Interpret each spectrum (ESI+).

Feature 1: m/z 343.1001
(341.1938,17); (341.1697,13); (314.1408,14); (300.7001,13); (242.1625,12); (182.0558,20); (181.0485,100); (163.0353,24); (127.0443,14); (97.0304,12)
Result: Best ion formula, uncertain: C15H19O9+. A better scan would help confirm this. Much of the strong signal is not assigned to this ion. Observed at 175 s.

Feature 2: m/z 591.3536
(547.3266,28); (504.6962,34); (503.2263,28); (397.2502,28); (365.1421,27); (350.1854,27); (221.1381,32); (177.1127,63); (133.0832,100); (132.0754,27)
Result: Composition C26H55O14+; not identified further. A better scan would help confirm this. Much of the strong signal is not assigned to this ion. Observed at 175 s.

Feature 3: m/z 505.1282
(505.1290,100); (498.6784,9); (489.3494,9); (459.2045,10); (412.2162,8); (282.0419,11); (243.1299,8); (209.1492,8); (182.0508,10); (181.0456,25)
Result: Composition C22H26NaO12+; not identified further. This ion alone may not settle the call. Observed at 177 s.

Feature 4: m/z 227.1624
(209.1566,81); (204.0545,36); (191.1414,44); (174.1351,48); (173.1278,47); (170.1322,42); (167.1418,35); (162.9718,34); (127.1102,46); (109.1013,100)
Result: Composition C13H23O3+; not identified further. A better scan would help confirm this. Much of the strong signal is not assigned to this ion. Observed at 177 s.

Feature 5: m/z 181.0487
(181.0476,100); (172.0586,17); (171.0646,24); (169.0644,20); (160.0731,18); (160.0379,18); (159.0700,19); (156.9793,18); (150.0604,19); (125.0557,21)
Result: Best ion formula, uncertain: C9H9O4+. A better scan would help confirm this. Much of the strong signal is not assigned to this ion. Observed at 177 s.

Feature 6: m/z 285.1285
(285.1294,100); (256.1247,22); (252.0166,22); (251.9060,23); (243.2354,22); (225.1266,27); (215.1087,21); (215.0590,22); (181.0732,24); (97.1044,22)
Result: Best ion formula, uncertain: C12H22NaO6+. This ion alone may not settle the call. Much of the strong signal is not assigned to this ion. Observed at 178 s.

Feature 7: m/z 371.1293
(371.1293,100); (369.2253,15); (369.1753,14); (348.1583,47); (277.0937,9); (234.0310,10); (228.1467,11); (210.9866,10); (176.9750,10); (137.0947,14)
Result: Best ion formula, uncertain: C15H24NaO9+. This ion alone may not settle the call. Observed at 180 s.

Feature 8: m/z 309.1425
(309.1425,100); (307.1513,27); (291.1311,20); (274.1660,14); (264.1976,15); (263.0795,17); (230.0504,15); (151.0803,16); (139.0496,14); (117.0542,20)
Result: Best ion formula, uncertain: C15H21N2O5+. A better scan would help confirm this. Observed at 184 s.

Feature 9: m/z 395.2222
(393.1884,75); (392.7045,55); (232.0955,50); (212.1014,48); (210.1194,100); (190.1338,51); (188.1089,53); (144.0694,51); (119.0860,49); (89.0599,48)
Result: Best ion formula, uncertain: C18H35O9+. This ion alone may not settle the call. Much of the strong signal is not assigned to this ion. Observed at 191 s.

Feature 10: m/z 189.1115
(189.1120,100) precursor; (178.0808,15); (171.1028,93) C9H15O3+ (H2O lost); (153.0866,21); (149.9353,11); (143.1029,16); (135.0784,19) C9H11O+ (3 H2O lost); (125.9846,21); (125.0967,42) C8H13O+ (CH2O2 + H2O lost); (97.0993,32) C7H13+ (C2H4O4 lost)
Result: C9H17O4+; most likely C9H16O4 as [M+H]+. No structure assigned. Estimated probability 0.81. Observed at 193 s.
Structure candidates for C9H16O4 [M+H]+, most likely first: Azelaic acid, O=C(O)CCCCCCCC(=O)O, p=0.13; none of these, p=0.87

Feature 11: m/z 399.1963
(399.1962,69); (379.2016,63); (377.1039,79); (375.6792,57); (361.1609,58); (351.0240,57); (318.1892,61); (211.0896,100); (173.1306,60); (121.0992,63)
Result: Composition C18H32NaO8+; not identified further. This ion alone may not settle the call. Much of the strong signal is not assigned to this ion. Observed at 194 s.

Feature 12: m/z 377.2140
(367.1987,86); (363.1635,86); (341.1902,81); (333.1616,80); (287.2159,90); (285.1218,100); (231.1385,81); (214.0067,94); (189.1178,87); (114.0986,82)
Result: Composition C18H33O8+; not identified further. A better scan would help confirm this. Much of the strong signal is not assigned to this ion. Observed at 194 s.

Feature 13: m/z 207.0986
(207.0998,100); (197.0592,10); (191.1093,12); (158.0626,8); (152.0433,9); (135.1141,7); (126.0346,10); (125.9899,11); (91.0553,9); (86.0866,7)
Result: Composition C10H16NaO3+; not identified further. This ion alone may not settle the call. Observed at 196 s.

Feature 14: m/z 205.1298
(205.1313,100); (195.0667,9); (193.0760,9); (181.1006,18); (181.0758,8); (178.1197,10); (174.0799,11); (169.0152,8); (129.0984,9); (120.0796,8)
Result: Best ion formula, uncertain: C10H18N2NaO+. This ion alone may not settle the call. Observed at 198 s.

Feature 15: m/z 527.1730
(524.2793,10); (344.1008,12); (343.0991,14) C15H19O9+; (325.0903,9) C15H17O8+; (199.0601,14) C9H11O5+; (185.0803,22) C9H13O4+; (182.0519,17); (181.0494,100) C9H9O4+; (155.0726,8); (153.0531,8) C8H9O3+
Result: [M+H]+ of C24H30O13; a weak lead is COc1cc(C(=O)OCC2OC(Oc3cc(OC)c(OC)c(OC)c3)C(O)C(O)C2O)cc(OC)c1O or something close to it. Class: Tannins. Estimated probability 0.52. Observed at 199 s.
Structure candidates for C24H30O13 [M+H]+, most likely first: COc1cc(C(=O)OCC2OC(Oc3cc(OC)c(OC)c(OC)c3)C(O)C(O)C2O)cc(OC)c1O, p=0.12; COc1cc(OC)c(OC2OC(COC(=O)c3cc(OC)c(O)c(OC)c3)C(O)C(O)C2O)c(OC)c1 (in silico), p=0.04; none of these, p=0.84

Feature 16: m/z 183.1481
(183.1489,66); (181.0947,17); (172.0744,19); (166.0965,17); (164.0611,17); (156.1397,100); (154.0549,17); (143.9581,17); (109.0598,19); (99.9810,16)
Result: Best ion formula, uncertain: C10H19N2O+. A better scan would help confirm this. Much of the strong signal is not assigned to this ion. Observed at 199 s.

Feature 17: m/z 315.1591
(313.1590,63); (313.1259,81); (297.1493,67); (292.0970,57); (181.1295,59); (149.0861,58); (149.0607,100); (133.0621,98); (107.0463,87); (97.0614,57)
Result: Best ion formula, uncertain: C19H23O4+. Much of the strong signal is not assigned to this ion. Observed at 200 s.

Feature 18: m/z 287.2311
(287.2306,11) precursor; (213.0443,4); (196.9477,4); (193.1510,4); (185.1716,19); (184.1700,100) C11H22NO+ (piece *CCCNC(=O)CCCCCCC); (140.9573,4); (127.1100,7) C8H15O+ (piece *C(=O)CCCCCCC); (99.0421,4); (85.0447,4)
Result: [M+H]+ of C15H30N2O3, probably carboxymethyl-dimethyl-[3-(octanoylamino)propyl]azanium, CCCCCCCC(=O)NCCC[N+](C)(C)CC(=O)[O-]. A better scan would help confirm this. Estimated probability 0.74. Observed at 200 s.
Structure candidates for C15H30N2O3 [M+H]+, most likely first: carboxymethyl-dimethyl-[3-(octanoylamino)propyl]azanium, CCCCCCCC(=O)NCCC[N+](C)(C)CC(=O)[O-], p=0.74; none of these, p=0.26

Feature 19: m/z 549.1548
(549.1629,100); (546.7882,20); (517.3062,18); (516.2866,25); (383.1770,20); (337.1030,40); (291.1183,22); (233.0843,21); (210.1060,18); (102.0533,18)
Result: Best ion formula, uncertain: C24H30NaO13+. This ion alone may not settle the call. Observed at 201 s.

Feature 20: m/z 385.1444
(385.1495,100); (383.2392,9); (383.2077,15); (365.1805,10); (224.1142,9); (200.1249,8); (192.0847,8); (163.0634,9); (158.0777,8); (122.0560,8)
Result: Composition C16H26NaO9+; not identified further. This ion alone may not settle the call. Observed at 202 s.

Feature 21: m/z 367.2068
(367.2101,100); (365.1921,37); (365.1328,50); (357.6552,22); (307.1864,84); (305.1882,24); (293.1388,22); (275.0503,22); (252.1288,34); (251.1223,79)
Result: Best ion formula, uncertain: C18H32NaO6+. This ion alone may not settle the call. Observed at 202 s.

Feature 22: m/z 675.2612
(645.5789,31); (343.1063,31); (313.0876,100) C21H13O3+; (311.1253,29) C19H19O4+; (295.0795,52) C14H15O7+; (181.0876,32) C10H13O3+; (181.0461,93); (169.0500,43) C8H9O4+; (163.0770,43) C10H11O2+; (151.0393,86) C8H7O3+
Result: Best ion formula, uncertain: C34H43O14+. Estimated probability 0.55. Observed at 214 s.
Structure candidates for C34H42O14 [M+H]+, most likely first: COc1cc(CC(CO)C(CO)Cc2ccc(OC3OC(COC(=O)c4ccc(O)c(OC)c4)C(O)C(O)C3O)c(OC)c2)ccc1O, p=0.14; none of these, p=0.86

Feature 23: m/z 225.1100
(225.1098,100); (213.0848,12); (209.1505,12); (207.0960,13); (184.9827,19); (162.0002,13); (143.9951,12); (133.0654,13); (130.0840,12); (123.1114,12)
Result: Best ion formula, uncertain: C10H18NaO4+. This ion alone may not settle the call. Much of the strong signal is not assigned to this ion. Observed at 216 s.

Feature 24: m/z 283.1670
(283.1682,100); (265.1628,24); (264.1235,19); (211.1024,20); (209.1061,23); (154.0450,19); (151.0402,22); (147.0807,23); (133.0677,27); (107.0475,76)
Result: Best ion formula, uncertain: C19H23O2+. A better scan would help confirm this. Much of the strong signal is not assigned to this ion. Observed at 220 s.

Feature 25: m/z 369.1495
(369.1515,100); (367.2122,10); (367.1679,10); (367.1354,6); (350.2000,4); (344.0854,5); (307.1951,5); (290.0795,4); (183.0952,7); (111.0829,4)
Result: Composition C16H26NaO8+; not identified further. This ion alone may not settle the call. Observed at 227 s.

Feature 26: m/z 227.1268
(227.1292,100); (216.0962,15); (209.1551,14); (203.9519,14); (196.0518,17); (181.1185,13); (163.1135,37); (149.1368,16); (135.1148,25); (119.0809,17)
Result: Best ion formula, uncertain: C12H19O4+. A better scan would help confirm this. Much of the strong signal is not assigned to this ion. Observed at 227 s.

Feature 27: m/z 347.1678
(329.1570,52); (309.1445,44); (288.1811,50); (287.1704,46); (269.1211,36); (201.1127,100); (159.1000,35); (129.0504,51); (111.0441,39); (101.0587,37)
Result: Composition C16H27O8+; not identified further. A better scan would help confirm this. Much of the strong signal is not assigned to this ion. Observed at 228 s.

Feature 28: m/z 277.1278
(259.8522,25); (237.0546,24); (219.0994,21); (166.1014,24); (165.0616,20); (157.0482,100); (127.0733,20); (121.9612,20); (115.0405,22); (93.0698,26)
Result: [M+H]+ of C12H20O7; best candidate, uncertain: Triethyl citrate, CCOC(=O)CC(O)(CC(=O)OCC)C(=O)OCC. Much of the strong signal is not assigned to this ion. Observed at 230 s.

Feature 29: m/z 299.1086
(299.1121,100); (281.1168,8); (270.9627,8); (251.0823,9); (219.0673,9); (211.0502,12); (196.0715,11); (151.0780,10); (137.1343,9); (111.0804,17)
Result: Best ion formula, uncertain: C12H20NaO7+. This ion alone may not settle the call. Observed at 232 s.

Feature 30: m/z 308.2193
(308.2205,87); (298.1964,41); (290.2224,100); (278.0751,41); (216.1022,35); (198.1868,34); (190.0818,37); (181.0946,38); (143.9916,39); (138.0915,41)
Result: Best ion formula, uncertain: C18H30NO3+. A better scan would help confirm this. Much of the strong signal is not assigned to this ion. Observed at 235 s.

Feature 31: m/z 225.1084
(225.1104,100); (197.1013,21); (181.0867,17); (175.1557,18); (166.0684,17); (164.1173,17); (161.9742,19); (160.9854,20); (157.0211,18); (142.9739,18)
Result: Best ion formula, uncertain: C10H18NaO4+. This ion alone may not settle the call. Much of the strong signal is not assigned to this ion. Observed at 238 s.

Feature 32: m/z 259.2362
(259.2390,100) precursor; (243.2170,21); (242.2113,21) C14H28NO2+ (NH3 lost); (237.0919,13); (228.0928,11); (217.1599,12); (199.1877,49); (198.1858,99) C12H24NO+ (C2H7NO lost); (182.0790,13); (141.0920,13) C8H13O2+
Result: C14H31N2O2+; most likely C14H30N2O2 as [M+H]+. No structure assigned. A better scan would help confirm this. Estimated probability 0.93. Observed at 238 s.
Structure candidates for C14H30N2O2 [M+H]+, most likely first: N-[2-(2-hydroxyethylamino)ethyl]decanamide, CCCCCCCCCC(=O)NCCNCCO, p=0.38; none of these, p=0.62

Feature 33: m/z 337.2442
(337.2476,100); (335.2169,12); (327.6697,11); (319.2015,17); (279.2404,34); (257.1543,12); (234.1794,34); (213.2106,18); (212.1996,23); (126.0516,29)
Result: Composition C17H34N2NaO3+; not identified further. This ion alone may not settle the call. Observed at 241 s.

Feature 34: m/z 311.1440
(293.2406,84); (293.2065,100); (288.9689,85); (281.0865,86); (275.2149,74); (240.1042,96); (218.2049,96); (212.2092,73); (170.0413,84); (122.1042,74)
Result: Best ion formula, uncertain: C14H24NaO6+. This ion alone may not settle the call. Much of the strong signal is not assigned to this ion. Observed at 243 s.

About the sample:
Sample origin: Homo sapiens
Acquired on: maXis
Time: 4 months after first collection (Time2)
Extract: ethanol-water (1:1)
Method: maXis Impact, ESI positive
Material: hand skin swab
Project: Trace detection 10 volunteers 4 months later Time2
